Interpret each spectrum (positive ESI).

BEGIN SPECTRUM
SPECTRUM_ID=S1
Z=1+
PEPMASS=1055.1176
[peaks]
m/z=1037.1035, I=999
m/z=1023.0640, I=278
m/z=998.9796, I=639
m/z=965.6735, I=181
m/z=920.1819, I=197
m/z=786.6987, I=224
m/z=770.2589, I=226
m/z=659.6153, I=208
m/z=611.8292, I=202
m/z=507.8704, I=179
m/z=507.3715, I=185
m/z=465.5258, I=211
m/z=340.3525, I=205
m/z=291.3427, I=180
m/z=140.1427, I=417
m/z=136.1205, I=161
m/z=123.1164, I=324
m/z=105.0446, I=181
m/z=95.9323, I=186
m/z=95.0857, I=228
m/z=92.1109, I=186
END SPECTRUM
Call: Precursor loses H2O to 1037.1035. Small ions: 140.1427 C9H18N+, 95.0857 C7H11+. Formula: undetermined. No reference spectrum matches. tR 75.2 min.

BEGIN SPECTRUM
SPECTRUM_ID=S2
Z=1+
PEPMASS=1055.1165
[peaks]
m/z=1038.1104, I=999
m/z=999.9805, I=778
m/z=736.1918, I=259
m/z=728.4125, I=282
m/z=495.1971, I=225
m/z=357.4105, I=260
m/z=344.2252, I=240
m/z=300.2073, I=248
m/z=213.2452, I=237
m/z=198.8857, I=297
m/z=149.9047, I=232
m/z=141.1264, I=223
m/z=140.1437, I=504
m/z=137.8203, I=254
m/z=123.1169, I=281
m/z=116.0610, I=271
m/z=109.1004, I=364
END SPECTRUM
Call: Small ions: 140.1437 C9H18N+, 123.1169 C9H15+. Formula: undetermined. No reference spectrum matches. tR 75.1 min.

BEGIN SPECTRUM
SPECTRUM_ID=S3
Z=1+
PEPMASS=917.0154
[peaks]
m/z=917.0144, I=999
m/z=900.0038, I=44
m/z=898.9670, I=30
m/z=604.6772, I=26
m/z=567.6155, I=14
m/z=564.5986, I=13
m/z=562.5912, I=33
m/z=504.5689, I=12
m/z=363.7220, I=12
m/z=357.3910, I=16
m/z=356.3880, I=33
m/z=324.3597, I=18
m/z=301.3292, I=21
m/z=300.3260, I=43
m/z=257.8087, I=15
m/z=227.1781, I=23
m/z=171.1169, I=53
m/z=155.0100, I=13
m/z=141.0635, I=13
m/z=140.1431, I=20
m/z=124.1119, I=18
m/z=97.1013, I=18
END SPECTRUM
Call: Small ions: 171.1169 C13H15+, 140.1431 C9H18N+, 124.1119 C8H14N+, 97.1013 C7H13+. Formula: undetermined. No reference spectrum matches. tR 75.1 min.

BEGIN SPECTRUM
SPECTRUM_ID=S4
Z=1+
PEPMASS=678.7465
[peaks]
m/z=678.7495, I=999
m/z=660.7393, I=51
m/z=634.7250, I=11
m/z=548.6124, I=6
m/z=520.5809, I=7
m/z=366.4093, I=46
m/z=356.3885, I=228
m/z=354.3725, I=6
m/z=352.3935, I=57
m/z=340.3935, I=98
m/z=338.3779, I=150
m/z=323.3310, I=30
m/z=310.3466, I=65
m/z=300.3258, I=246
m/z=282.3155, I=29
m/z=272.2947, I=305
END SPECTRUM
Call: Precursor loses H2O to 660.7393. Formula candidates: C46H96NO+ (score 0.49, explains 100%). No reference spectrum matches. tR 75.0 min.

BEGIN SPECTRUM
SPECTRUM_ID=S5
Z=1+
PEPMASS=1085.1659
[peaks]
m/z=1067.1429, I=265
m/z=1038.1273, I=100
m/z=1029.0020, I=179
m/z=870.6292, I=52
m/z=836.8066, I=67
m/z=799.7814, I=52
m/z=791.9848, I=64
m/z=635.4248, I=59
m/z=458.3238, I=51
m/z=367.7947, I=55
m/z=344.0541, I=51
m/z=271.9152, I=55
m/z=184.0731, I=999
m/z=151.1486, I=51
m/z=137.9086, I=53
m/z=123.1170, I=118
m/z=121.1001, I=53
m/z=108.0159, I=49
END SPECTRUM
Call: Small ions: 151.1486 C11H19+, 123.1170 C9H15+. Formula: undetermined. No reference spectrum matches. tR 75.1 min.

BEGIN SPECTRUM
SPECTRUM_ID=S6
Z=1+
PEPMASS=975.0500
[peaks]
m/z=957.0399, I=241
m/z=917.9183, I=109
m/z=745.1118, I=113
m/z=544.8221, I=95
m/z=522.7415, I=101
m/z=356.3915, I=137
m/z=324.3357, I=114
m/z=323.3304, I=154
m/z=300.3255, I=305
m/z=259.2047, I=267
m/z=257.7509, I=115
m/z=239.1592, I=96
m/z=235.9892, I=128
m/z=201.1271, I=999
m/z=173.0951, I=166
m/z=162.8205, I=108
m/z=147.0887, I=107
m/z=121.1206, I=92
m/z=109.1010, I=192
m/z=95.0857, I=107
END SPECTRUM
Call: Precursor loses H2O to 957.0399. Small ions: 109.1010 C8H13+, 95.0857 C7H11+. Formula: undetermined. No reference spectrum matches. tR 75.3 min.

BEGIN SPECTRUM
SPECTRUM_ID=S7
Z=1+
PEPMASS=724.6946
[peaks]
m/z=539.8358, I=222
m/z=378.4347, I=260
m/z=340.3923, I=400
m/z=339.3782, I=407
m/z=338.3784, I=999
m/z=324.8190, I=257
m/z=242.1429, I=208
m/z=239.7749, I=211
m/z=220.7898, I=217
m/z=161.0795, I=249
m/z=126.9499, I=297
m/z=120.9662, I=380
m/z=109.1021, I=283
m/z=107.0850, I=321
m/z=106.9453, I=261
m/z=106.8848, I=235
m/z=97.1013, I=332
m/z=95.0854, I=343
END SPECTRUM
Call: Best ion formula, uncertain: C49H90NO2+. tR 75.1 min.

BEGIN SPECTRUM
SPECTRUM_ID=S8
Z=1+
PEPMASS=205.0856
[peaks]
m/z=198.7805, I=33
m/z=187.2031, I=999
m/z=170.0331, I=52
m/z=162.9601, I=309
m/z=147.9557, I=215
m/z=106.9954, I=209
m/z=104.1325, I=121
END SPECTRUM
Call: Best ion formula, uncertain: C12H13O3+. A better scan would help confirm this. Much of the strong signal is not assigned to this ion. tR 75.2 min.

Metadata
Source: Homo sapiens
Acquired on: LTQ Orbitrap Velos
Preparation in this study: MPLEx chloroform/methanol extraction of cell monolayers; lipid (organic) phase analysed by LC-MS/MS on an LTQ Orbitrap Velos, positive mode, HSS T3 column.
Time: 36 h
Method: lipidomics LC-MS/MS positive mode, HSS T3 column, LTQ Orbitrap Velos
Treatment: mock infection
Material: primary human airway epithelial cells
Project: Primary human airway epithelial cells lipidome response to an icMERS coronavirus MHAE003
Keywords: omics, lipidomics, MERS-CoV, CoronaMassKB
